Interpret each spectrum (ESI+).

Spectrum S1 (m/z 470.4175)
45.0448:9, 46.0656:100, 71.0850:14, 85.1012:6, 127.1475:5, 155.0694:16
Candidate ion formulas, none certain: C28H56NO4+ 0.53. If C28H56NO4+: assigned ions: 155.0694 C8H11O3+, 127.1475 C9H19+, 85.1012 C6H13+, 71.0850 C5H11+, 46.0656 C2H8N+. Eluted at 105.5 min.

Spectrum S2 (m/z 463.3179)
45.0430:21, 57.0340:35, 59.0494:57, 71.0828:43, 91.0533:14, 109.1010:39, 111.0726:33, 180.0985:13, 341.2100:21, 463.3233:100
Fragments with one fitting formula: 109.1010 C8H13+, 59.0494 C3H7O+, 57.0340 C3H5O+. Eluted at 104.9 min.

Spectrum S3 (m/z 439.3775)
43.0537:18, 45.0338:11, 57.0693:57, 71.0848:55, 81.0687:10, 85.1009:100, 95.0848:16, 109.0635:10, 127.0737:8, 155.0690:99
[M+H]+ of C27H50O4; a weak lead is CC(C)CCCCCCCCOC(=O)C1CCCCC1C(=O)OCCCCCC(C)C or something close to it. Class: Fatty Acyls. (p = 0.52). Eluted at 105.0 min.
Structure candidates for C27H50O4 [M+H]+, most likely first: CC(C)CCCCCCCOC(=O)C1CCCCC1C(=O)OCCCCCCC(C)C (in silico) (0.10); CC(C)CCCCCCCCOC(=O)C1CCCCC1C(=O)OCCCCCC(C)C (0.08); CC(C)CCCCCCCCCOC(=O)C1CCCCC1C(=O)OCCCCC(C)C (0.07); CC(C)CCCCCCCCCCOC(=O)C1CCCCC1C(=O)OCCCC(C)C (0.05); CCCCCCCOC(=O)C1CCCCC1C(=O)OCCCCCCCCCC(C)C (0.03); something else (0.67)
Annotated peaks: 43.0537: C3H7+; 45.0338: C2H5O+; 57.0693: C4H9+; 71.0848: C5H11+; 85.1009: C6H13+; 95.0848: C7H11+

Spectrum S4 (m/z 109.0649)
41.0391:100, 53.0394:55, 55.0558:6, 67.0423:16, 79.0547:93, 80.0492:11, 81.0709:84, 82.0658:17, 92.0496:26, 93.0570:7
Ion C7H9O+, likely [M+H]+ of C7H8O; structure open. (p = 0.79). Eluted at 105.4 min.
Annotated peaks: 41.0391: C3H5+; 53.0394: C4H5+; 79.0547: C6H7+; 81.0709: C6H9+

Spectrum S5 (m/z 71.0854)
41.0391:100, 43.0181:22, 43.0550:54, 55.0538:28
Ion formula C5H11+; adduct and structure open. May be an in-source fragment. (p = 0.98). Eluted at 105.4 min.
Annotated peaks: 41.0391: C3H5+; 43.0550: C3H7+; 55.0538: C4H7+

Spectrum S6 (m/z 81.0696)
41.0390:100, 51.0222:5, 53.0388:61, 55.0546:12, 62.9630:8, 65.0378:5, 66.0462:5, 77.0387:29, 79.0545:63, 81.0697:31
Best ion formula, uncertain: C6H9+. May be an in-source fragment. (p = 0.73). Eluted at 105.3 min.
Annotated peaks: 41.0390: C3H5+; 51.0222: C4H3+; 53.0388: C4H5+; 55.0546: C4H7+; 65.0378: C5H5+; 81.0697: precursor

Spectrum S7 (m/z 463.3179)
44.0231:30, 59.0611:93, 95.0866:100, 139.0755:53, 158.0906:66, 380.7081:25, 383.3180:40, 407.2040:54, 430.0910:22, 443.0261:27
Ion formula C26H48KO4+; adduct and structure open. Another ion of the same compound would help confirm this. Eluted at 105.4 min.

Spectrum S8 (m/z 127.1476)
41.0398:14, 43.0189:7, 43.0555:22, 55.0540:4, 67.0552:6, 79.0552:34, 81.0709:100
Best ion formula, uncertain: C9H19+. This spectrum alone may not be enough to confirm it. Much of the strong signal is not assigned to this ion. Eluted at 105.6 min.

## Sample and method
Organism or sample type: Homo sapiens
MS platform: 6545 Q-TOF LC/MS
Sample: blank injection
Study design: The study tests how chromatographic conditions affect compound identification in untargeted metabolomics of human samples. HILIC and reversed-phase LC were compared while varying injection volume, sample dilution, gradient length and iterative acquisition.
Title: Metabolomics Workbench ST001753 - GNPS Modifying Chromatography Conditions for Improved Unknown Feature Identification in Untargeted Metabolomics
